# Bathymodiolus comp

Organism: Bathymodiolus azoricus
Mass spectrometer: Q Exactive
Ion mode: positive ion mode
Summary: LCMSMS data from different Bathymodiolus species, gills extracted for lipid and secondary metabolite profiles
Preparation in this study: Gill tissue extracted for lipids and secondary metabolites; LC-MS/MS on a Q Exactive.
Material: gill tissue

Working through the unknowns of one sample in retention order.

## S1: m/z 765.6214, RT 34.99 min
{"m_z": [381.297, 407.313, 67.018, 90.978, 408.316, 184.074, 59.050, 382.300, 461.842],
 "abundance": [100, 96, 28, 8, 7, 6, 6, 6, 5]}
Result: Small ions: 67.018 C4H3O+, 59.050 C3H7O+. No formula scored well. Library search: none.

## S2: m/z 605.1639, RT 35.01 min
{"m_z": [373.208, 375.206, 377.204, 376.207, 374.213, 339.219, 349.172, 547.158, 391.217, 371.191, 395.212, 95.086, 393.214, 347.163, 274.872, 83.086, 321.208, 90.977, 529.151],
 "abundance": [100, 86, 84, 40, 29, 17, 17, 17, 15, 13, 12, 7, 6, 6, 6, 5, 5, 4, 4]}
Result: Small ions: 95.086 C7H11+, 83.086 C6H11+. No formula scored well. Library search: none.

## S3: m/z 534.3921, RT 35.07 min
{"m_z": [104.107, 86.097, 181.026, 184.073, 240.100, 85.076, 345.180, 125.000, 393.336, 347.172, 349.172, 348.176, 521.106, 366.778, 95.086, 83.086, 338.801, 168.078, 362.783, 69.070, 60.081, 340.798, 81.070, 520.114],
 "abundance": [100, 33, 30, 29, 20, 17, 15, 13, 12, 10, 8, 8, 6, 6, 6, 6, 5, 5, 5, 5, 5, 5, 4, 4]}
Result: Assigned ions: 104.107 C5H14NO+, 86.097 C5H12N+. A weak lead: LPC O-20:2, C28H56NO6P, [M+H]+.

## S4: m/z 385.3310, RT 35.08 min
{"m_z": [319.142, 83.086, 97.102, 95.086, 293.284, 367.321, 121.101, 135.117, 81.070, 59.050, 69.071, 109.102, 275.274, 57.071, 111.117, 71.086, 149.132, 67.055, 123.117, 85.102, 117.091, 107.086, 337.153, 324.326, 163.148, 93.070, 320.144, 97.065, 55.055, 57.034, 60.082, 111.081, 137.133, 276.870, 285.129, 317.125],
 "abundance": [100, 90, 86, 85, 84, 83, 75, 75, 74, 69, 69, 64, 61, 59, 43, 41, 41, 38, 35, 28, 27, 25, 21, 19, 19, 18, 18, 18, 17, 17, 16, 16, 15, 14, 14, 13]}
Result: Precursor loses H2O to 367.321. Fragments: 367.321 C23H43O3+, 293.284 C20H37O+, 121.101 C9H13+, 97.102 C7H13+, 95.086 C7H11+, 83.086 C6H11+. The ion is C23H45O4+.

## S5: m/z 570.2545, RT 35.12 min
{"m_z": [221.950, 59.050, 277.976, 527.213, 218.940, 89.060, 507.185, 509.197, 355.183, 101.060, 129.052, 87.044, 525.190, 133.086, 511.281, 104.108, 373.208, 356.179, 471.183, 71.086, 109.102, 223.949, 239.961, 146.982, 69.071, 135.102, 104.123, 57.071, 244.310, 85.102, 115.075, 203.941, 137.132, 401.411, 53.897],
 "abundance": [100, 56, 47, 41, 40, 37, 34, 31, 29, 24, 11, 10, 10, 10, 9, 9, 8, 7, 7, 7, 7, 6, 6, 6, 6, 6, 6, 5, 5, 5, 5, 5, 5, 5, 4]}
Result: Small ions: 133.086 C6H13O3+, 109.102 C8H13+, 104.108 C5H14NO+, 101.060 C5H9O2+, 89.060 C4H9O2+, 87.044 C4H7O2+, 71.086 C5H11+, 69.071 C5H9+. Possible markers: 89.060 (polyethylene glycol unit). No formula scored well. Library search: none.

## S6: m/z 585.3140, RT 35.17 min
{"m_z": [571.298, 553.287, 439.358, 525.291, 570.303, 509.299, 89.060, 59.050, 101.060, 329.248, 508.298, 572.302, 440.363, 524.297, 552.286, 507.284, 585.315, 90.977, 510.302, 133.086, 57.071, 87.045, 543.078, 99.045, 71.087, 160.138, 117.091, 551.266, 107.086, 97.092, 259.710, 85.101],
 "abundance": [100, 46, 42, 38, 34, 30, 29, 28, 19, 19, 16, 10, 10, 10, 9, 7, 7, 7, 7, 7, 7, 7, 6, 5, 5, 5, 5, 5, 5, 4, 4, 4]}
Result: Small ions: 133.086 C6H13O3+, 101.060 C5H9O2+, 99.045 C5H7O2+, 89.060 C4H9O2+, 87.045 C4H7O2+. Possible markers: 89.060 (polyethylene glycol unit). No formula scored well. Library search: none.

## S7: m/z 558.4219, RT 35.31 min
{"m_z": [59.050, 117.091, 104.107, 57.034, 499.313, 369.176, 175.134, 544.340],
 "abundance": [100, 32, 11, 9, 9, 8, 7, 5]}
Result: [M+NH4]+ of C27H56O10; best candidate, uncertain: PPG (9), CC(O)COC(C)COC(C)COC(C)COC(C)COC(C)COC(C)COC(C)COC(C)CO. Likely class: Organooxygen compounds.
Candidates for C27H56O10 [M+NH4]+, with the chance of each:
  PPG (9), CC(O)COC(C)COC(C)COC(C)COC(C)COC(C)COC(C)COC(C)COC(C)CO 0.56
  not listed 0.44

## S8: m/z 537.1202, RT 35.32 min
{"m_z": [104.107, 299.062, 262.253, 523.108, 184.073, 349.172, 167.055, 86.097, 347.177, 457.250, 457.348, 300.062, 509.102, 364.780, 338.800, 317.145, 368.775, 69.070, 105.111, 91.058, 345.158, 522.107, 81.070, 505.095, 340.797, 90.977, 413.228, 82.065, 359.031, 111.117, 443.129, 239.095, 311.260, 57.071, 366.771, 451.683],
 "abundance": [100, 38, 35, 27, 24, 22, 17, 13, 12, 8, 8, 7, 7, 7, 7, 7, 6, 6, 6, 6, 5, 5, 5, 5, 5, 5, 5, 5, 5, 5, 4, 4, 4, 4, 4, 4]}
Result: Small ions: 104.107 C5H14NO+, 86.097 C5H12N+, 81.070 C6H9+, 69.070 C5H9+. Possible markers: 104.107 (choline). No formula scored well. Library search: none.

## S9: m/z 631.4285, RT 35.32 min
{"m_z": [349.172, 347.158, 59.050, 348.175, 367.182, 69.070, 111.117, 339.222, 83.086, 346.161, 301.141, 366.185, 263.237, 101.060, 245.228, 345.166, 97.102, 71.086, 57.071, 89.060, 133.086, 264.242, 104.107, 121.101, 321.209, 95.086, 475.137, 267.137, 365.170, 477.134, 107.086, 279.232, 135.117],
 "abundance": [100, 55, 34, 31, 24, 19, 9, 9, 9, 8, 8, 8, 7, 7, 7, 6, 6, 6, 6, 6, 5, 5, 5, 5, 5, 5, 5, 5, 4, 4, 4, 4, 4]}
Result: Small ions: 133.086 C6H13O3+, 111.117 C8H15+, 101.060 C5H9O2+, 97.102 C7H13+, 89.060 C4H9O2+, 83.086 C6H11+, 71.086 C5H11+, 69.070 C5H9+. No formula scored well. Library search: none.

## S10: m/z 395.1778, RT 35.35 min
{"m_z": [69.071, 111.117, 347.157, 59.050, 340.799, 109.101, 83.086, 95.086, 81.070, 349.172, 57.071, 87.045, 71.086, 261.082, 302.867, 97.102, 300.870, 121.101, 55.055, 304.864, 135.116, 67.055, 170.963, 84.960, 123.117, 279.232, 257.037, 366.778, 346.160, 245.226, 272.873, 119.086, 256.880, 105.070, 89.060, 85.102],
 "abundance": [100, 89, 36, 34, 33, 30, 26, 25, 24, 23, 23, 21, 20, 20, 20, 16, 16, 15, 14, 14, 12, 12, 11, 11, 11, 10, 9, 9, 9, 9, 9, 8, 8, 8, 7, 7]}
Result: Small ions: 111.117 C8H15+, 109.101 C8H13+, 95.086 C7H11+, 87.045 C4H7O2+, 83.086 C6H11+, 81.070 C6H9+, 69.071 C5H9+, 59.050 C3H7O+. Candidate ion formulas, none certain: C14H27N4O9+, score 0.11. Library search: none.

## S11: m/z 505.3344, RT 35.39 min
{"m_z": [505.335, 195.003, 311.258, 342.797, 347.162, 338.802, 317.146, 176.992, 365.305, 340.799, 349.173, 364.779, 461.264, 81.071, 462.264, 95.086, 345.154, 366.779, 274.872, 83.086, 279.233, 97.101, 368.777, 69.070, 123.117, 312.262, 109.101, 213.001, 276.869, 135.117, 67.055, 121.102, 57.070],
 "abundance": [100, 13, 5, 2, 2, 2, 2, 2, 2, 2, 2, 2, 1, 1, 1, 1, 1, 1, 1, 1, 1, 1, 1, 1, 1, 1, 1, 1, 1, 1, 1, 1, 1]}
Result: The ion is C24H50NaO9+. Another ion of the same compound would help confirm this.

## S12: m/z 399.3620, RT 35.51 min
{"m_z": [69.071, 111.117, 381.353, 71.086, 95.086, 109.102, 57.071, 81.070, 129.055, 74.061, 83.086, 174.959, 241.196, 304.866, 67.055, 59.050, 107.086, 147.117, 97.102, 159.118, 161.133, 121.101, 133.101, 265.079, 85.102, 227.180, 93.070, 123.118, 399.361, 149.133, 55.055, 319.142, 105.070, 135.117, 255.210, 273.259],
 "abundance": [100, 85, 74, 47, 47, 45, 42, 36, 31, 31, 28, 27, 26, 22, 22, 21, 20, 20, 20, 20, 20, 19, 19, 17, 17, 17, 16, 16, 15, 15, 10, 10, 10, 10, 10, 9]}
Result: Precursor loses H2O to 381.353. Fragment formulas: 111.117 C8H15+, 69.071 C5H9+. C28H47O+; most likely C28H46O as [M+H]+. No structure assigned.
Candidates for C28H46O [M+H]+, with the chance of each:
  CC(C)CC=CC(C)C1CCC2C3=CCC4C(C)C(O)CCC4(C)C3CCC21C 0.09
  27-Nor-4alpha-methyl-5alpha-ergosta-8(14),22-dien-3beta-ol, CCC(C)C=CC(C)C1CCC2=C3CCC4C(C)C(O)CCC4(C)C3CCC21C 0.05
  episterol, C=C(CCC(C)C1CCC2C3=CCC4CC(O)CCC4(C)C3CCC21C)C(C)C 0.03
  not listed 0.83

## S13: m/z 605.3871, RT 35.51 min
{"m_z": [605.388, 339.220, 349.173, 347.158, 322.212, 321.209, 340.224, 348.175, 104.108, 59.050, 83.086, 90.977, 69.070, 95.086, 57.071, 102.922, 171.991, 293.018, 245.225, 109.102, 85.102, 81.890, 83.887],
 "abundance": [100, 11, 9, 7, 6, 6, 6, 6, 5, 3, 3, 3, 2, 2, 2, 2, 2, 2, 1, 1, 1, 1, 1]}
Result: Small ions: 109.102 C8H13+, 104.108 C5H14NO+, 95.086 C7H11+, 85.102 C6H13+, 83.086 C6H11+, 69.070 C5H9+, 59.050 C3H7O+, 57.071 C4H9+. Possible markers: 104.108 (choline). No formula scored well. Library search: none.

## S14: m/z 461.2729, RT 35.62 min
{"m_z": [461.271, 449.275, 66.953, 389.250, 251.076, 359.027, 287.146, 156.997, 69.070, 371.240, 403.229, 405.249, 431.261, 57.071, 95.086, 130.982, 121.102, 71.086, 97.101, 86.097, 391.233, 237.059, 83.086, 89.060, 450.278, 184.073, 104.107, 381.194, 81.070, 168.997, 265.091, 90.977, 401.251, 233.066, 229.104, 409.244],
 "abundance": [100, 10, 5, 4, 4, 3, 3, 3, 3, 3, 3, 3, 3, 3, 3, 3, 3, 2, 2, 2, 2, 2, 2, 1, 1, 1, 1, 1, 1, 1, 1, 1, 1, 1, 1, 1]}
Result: Small ions: 121.102 C9H13+, 97.101 C7H13+, 95.086 C7H11+, 86.097 C5H12N+, 83.086 C6H11+, 71.086 C5H11+, 69.070 C5H9+, 57.071 C4H9+. No formula scored well. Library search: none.

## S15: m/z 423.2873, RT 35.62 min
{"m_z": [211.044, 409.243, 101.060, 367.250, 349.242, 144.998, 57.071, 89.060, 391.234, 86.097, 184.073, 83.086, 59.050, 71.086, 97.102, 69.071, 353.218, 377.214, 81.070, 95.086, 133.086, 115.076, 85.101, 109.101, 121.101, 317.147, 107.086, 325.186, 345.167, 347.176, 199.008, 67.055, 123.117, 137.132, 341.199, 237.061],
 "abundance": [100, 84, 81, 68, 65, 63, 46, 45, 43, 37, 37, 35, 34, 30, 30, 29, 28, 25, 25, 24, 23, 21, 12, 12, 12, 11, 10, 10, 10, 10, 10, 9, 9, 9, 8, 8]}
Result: Small ions: 101.060 C5H9O2+, 97.102 C7H13+, 89.060 C4H9O2+, 86.097 C5H12N+, 83.086 C6H11+, 71.086 C5H11+, 69.071 C5H9+, 59.050 C3H7O+. Possible markers: 89.060 (polyethylene glycol unit). No formula scored well. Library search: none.

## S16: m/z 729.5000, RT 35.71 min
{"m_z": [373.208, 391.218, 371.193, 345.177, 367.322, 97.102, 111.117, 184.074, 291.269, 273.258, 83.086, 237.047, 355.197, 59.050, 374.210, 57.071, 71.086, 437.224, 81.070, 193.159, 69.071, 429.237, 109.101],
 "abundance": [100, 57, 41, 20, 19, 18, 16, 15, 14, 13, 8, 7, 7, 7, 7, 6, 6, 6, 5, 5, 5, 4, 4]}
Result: Small ions: 111.117 C8H15+, 97.102 C7H13+, 83.086 C6H11+, 81.070 C6H9+, 71.086 C5H11+, 57.071 C4H9+. No formula scored well. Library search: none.
